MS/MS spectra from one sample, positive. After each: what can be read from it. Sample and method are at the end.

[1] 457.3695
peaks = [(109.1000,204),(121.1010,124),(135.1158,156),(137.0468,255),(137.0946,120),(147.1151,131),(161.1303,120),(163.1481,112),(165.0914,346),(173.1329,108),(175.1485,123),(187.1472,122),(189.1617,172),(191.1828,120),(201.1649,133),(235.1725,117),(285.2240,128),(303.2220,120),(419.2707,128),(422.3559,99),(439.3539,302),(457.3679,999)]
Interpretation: Small ions: 163.1481 C12H19+, 135.1158 C10H15+, 121.1010 C9H13+. Observed at 8.6 min.

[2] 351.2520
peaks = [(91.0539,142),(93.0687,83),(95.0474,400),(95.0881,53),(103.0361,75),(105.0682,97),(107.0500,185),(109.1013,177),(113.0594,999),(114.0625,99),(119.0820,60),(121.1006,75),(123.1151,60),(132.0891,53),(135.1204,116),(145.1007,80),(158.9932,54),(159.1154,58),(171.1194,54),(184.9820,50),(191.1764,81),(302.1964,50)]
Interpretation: Tentative composition C21H35O4+. Observed at 9.5 min.
Assigned peaks: 145.1007: C11H13+; 121.1006: C9H13+; 113.0594: C6H9O2+; 109.1013: C8H13+; 93.0687: C7H9+; 91.0539: C7H7+

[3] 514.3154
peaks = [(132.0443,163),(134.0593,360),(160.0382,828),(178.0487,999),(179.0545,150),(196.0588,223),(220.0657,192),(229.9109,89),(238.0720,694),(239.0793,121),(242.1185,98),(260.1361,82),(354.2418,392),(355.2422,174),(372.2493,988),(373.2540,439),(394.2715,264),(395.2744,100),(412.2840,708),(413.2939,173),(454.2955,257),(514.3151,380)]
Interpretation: Losses from the precursor: C2H4O2 to 454.2955. Observed at 10.6 min.

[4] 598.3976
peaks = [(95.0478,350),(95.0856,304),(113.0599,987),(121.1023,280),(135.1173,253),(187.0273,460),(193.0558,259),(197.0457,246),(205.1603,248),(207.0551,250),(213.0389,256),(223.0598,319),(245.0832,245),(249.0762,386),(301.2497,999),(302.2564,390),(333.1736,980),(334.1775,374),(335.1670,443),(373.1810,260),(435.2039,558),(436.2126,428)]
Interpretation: Small ions: 113.0599 C6H9O2+, 95.0856 C7H11+. Observed at 10.7 min.

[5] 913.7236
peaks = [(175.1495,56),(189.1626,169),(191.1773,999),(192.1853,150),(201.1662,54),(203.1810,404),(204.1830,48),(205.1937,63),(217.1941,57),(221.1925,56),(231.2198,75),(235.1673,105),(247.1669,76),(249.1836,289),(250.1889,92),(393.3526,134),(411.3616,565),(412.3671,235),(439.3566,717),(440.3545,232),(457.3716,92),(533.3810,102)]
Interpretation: Tentative composition C60H97O6+. Another ion of the same compound would help confirm this. Observed at 10.8 min.
Assigned peaks: 533.3810: C32H53O6+; 439.3566: C30H47O2+; 411.3616: C29H47O+; 249.1836: C16H25O2+; 217.1941: C16H25+; 205.1937: C15H25+; 189.1626: C14H21+

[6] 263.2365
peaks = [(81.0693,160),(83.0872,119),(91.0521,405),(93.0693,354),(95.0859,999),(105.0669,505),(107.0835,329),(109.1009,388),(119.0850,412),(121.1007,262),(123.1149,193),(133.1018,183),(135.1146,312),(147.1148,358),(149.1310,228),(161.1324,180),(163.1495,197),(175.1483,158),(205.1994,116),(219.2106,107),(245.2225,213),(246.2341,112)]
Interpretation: Ion formula C18H31O+; adduct and structure open. Another ion of the same compound would help confirm this. Observed at 10.9 min.

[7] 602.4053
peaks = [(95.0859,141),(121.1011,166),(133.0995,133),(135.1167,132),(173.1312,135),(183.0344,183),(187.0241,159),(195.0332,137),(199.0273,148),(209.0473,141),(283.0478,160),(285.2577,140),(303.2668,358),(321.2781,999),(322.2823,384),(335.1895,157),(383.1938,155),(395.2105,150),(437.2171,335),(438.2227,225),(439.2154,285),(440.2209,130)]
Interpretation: Small ions: 173.1312 C13H17+, 135.1167 C10H15+, 121.1011 C9H13+, 95.0859 C7H11+. Observed at 11.2 min.

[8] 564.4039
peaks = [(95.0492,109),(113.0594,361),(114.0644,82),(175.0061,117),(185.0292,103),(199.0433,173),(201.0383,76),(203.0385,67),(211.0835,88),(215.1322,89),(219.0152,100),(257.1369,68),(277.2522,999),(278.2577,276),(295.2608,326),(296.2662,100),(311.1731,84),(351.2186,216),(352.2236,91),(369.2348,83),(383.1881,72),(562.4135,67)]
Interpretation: Small ions: 113.0594 C6H9O2+, 95.0492 C6H7O+. Observed at 11.3 min.

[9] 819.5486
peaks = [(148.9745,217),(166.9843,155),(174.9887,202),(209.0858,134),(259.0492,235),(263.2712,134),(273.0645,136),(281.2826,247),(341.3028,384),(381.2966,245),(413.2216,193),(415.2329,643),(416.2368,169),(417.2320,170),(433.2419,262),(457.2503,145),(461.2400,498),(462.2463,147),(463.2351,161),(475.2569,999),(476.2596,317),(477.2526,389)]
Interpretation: No annotation. Observed at 11.5 min.

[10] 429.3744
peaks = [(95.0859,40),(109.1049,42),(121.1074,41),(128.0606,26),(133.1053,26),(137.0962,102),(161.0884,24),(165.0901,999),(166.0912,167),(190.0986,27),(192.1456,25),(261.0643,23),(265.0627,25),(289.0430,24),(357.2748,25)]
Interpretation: Tentative composition C29H49O2+. This scan alone may not settle the call. Observed at 13.1 min.
Assigned peaks: 165.0901: C10H13O2+; 137.0962: C9H13O+

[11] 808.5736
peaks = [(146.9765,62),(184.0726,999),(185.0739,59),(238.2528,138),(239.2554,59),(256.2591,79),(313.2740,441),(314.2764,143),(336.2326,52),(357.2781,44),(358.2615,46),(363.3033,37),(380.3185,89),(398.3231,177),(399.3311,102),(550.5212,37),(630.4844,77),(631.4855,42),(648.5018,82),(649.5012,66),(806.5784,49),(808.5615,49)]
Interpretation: Tentative composition C42H83NO11P+. Observed at 13.3 min.
Assigned peaks: 808.5615: C42H83NO11P+ precursor; 649.5012: C39H69O7+ (C3H14NO4P lost); 631.4855: C39H68O4P+ (C3H15NO7 lost); 630.4844: C35H69NO6P+ (C7H14O5 lost); 357.2781: C24H37O2+; 336.2326: C23H30NO+; 313.2740: C19H37O3+; 238.2528: C16H32N+; 184.0726: C5H15NO4P+

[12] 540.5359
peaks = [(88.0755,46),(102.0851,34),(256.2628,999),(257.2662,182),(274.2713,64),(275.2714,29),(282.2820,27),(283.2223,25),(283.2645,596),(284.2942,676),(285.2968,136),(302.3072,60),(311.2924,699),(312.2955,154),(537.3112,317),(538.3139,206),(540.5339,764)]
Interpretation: Tentative composition C34H70NO3+. This scan alone may not settle the call. Observed at 13.5 min.
Assigned peaks: 540.5339: C34H70NO3+ precursor; 311.2924: C20H39O2+; 284.2942: C18H38NO+; 256.2628: C16H34NO+; 88.0755: C4H10NO+

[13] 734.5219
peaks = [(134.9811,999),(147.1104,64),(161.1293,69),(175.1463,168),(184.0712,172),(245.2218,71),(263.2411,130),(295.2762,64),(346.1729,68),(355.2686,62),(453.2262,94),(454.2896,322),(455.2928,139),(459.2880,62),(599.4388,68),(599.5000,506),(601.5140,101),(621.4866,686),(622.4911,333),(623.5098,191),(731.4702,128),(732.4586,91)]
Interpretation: No annotation. Observed at 14.9 min.

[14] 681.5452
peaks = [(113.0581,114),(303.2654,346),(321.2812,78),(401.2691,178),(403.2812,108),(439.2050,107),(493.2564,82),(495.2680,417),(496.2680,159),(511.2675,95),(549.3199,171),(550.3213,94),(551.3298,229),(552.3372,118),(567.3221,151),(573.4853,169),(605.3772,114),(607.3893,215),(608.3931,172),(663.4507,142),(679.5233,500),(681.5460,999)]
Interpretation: No annotation. Observed at 16.0 min.

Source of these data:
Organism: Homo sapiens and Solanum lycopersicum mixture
Acquired on: maXis
Preparation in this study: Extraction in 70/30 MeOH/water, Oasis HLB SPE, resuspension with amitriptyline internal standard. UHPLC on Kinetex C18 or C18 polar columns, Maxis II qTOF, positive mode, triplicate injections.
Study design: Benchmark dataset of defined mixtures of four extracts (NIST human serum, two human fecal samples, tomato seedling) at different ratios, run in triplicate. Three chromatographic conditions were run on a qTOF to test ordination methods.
Sample metadata: material: mixture of human serum (NIST SRM 1950), human fecal extracts and tomato seedling extract; extract: 70/30 methanol/water, SPE Oasis HLB; serum percent: 25
Dataset: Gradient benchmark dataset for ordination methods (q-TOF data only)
Keywords: Non targeted LC-MS/MS, metabolomics, Benchmarking dataset, Gradient benchmarking dataset, Pyramid benchmarking dataset
